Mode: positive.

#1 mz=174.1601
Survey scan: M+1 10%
strong (>30%): 100.0762 [C5H10NO+]
medium (5-30%): 58.0656 [C3H8N+] 72.0447 [C3H6NO+] 156.1501 [C8H18N3+] 157.1341 [C8H17N2O+] 174.1610 [C8H20N3O+ (precursor)]
Interpretation: [M+H]+ of C8H19N3O; best candidate, uncertain: N-[3-(3-aminopropylamino)propyl]acetamide, CC(=O)NCCCNCCCN. It comes off at 1351 s. Collision energy 35.
Chance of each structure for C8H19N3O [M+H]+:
  N-[3-(3-aminopropylamino)propyl]acetamide, CC(=O)NCCCNCCCN, p=0.52
  something else, p=0.48

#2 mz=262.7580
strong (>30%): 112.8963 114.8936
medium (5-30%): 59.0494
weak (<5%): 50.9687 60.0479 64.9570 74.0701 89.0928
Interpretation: Reads as inorganic or metal-containing ion. This scan alone may not settle the call. It comes off at 1353 s. Collision energy 35.

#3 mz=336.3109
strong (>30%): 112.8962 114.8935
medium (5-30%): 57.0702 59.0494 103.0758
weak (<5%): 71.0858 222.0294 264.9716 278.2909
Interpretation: Tentative composition C18H42NO4+. Much of the strong signal is not assigned to this ion. The spectrum may be mixed. It comes off at 1350 s. Collision energy 35.

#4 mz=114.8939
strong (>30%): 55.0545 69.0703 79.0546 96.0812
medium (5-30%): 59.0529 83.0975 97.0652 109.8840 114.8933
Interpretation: No confident formula. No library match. It comes off at 1355 s. Collision energy 35.

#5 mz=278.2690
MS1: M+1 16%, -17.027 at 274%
strong (>30%): 57.0703 [C4H9+] 59.0496 [C3H7O+] 71.0860 [C5H11+] 103.0759 [C5H11O2+]
medium (5-30%): 85.1018 [C6H13+] 121.0864 [C5H13O3+] 219.0578
weak (<5%): 66.0112 143.9694 149.0240 271.9971
Interpretation: [M+NH4]+ of C15H32O3; a weak lead is 1-[2-(2-methoxyethoxy)ethoxy]decane, CCCCCCCCCCOCCOCCOC or something close to it. Class: Organooxygen compounds. It comes off at 1352 s. Collision energy 35.
Chance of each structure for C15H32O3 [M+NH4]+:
  1-[2-(2-methoxyethoxy)ethoxy]decane, CCCCCCCCCCOCCOCCOC, p=0.52
  2-(1-decoxypropan-2-yloxy)ethanol, CCCCCCCCCCOCC(C)OCCO, p=0.04
  something else, p=0.44

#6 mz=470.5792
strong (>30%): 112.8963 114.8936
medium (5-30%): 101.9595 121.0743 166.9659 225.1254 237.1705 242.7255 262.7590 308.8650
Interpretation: Reads as inorganic or metal-containing ion. It comes off at 1350 s. Collision energy 35.

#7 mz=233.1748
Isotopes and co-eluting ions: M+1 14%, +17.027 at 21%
strong (>30%): 57.0339 [C3H5O+]
medium (5-30%): 56.9263 58.0878 59.0493 [C3H7O+] 160.0442 168.9516
Interpretation: Tentative composition C12H25O4+. It comes off at 1351 s. Collision energy 35.
Chance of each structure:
  Tetrapropylene glycol, CC(O)COC(C)COC(C)COC(C)CO as [M+H-H2O]+, p=0.06
  CC=COC(C)COCC(C)OCC(C)O as [M+H]+ (in silico), p=0.05
  something else, p=0.89

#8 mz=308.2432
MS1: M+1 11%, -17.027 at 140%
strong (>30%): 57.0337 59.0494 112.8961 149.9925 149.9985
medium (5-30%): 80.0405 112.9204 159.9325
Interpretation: Tentative composition C15H34NO5+. This scan alone may not settle the call. Much of the strong signal is not assigned to this ion. It comes off at 1351 s. Collision energy 35.

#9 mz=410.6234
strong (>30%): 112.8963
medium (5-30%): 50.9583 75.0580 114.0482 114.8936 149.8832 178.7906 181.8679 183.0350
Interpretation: Reads as inorganic or metal-containing ion. It comes off at 1355 s. Collision energy 35.

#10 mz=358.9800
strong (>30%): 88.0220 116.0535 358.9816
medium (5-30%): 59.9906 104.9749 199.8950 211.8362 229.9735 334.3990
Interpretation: Probably not a sample metabolite as such: aluminium adduct ion, AlC15H8O7S+. It comes off at 1352 s. Collision energy 35.

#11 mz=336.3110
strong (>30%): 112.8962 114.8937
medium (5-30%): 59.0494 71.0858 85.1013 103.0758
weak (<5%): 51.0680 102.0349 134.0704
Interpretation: Tentative composition C18H42NO4+. Much of the strong signal is not assigned to this ion. The spectrum may be mixed. It comes off at 1355 s. Collision energy 35.

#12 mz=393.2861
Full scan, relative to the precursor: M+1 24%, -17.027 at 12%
strong (>30%): 112.8963 376.2613 [C21H34N3O3+]
medium (5-30%): 62.0750 94.0956 123.8791 132.8650 136.1228 245.8496 263.9962 302.1873 305.0820
Interpretation: Tentative composition C21H37N4O3+. This scan alone may not settle the call. It comes off at 1354 s. Collision energy 35.

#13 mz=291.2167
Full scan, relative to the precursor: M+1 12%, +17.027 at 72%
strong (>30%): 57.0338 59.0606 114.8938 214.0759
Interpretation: Tentative composition C15H31O5+. Much of the strong signal is not assigned to this ion. It comes off at 1355 s. Collision energy 35.

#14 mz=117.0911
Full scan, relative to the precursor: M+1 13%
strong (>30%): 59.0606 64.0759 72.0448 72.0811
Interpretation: Ion C6H13O2+, likely [M+H]+ of C6H12O2; structure open. Much of the strong signal is not assigned to this ion. It comes off at 1353 s. Collision energy 35.

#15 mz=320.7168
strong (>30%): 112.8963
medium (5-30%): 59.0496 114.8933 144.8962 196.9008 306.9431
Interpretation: Reads as inorganic or metal-containing ion. This scan alone may not settle the call. It comes off at 1354 s. Collision energy 35.

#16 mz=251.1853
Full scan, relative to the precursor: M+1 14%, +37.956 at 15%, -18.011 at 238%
strong (>30%): 59.0496 [C3H7O+]
medium (5-30%): 57.0339 [C3H5O+] 70.8858 117.0916 [C6H13O2+] 147.9895 149.9796 149.9923 149.9985 239.0701
weak (<5%): 147.8282
Interpretation: [M+H]+ of C12H26O5; best candidate, uncertain: Tetrapropylene glycol, CC(O)COC(C)COC(C)COC(C)CO. This scan alone may not settle the call. It comes off at 1352 s. Collision energy 35.
Chance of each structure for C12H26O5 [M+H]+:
  Tetrapropylene glycol, CC(O)COC(C)COC(C)COC(C)CO, p=0.59
  CC(O)COC(C)COCC(C)OCC(C)O, p=0.06
  CCC(O)OC(C)COCC(C)OC(O)CC, p=0.03
  something else, p=0.32

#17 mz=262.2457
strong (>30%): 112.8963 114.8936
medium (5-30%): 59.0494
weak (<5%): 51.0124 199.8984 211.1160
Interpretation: The ion is C15H33O3+. What was isolated is the M+1 isotope of that ion. The spectrum may be mixed. It comes off at 1353 s. Collision energy 35.

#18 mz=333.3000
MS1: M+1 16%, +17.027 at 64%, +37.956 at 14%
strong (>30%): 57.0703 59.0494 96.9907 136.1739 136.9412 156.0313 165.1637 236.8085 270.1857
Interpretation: Tentative composition C19H41O4+. Much of the strong signal is not assigned to this ion. It comes off at 1350 s. Collision energy 35.

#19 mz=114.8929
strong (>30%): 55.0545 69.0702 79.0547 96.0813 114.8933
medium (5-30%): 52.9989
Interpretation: No confident formula. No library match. It comes off at 1352 s. Collision energy 35.

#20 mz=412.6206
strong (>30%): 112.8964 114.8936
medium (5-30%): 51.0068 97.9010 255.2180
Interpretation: Reads as inorganic or metal-containing ion. This scan alone may not settle the call. It comes off at 1350 s. Collision energy 35.

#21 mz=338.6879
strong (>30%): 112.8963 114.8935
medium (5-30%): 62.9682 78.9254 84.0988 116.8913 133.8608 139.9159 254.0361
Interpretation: Reads as inorganic or metal-containing ion. This scan alone may not settle the call. It comes off at 1353 s. Collision energy 35.

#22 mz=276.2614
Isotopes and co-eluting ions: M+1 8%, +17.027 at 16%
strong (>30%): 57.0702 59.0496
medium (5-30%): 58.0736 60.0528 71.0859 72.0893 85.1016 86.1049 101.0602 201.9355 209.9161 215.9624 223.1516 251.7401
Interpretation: Ion C16H35O3+, likely [M+H]+ of C16H34O3; structure open. What was isolated is the M+1 isotope of that ion. It comes off at 1352 s. Collision energy 35.

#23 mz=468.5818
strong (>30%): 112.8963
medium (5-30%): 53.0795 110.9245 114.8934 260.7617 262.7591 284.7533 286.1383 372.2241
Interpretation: Reads as inorganic or metal-containing ion. It comes off at 1350 s. Collision energy 35.

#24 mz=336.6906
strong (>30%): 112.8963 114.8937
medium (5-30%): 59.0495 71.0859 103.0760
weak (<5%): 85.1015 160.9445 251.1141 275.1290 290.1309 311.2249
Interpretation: Reads as inorganic or metal-containing ion. It comes off at 1353 s. Collision energy 35.

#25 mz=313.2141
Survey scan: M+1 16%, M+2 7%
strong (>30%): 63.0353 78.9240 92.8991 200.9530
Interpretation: The ion is C16H34KO3+. This ion alone may not settle the call. Much of the strong signal is not assigned to this ion. It comes off at 1355 s. Collision energy 35.

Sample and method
Organism or sample type: Vibrio cholerae
Mass spectrometer: Thermo Fusion Orbitrap
Sample: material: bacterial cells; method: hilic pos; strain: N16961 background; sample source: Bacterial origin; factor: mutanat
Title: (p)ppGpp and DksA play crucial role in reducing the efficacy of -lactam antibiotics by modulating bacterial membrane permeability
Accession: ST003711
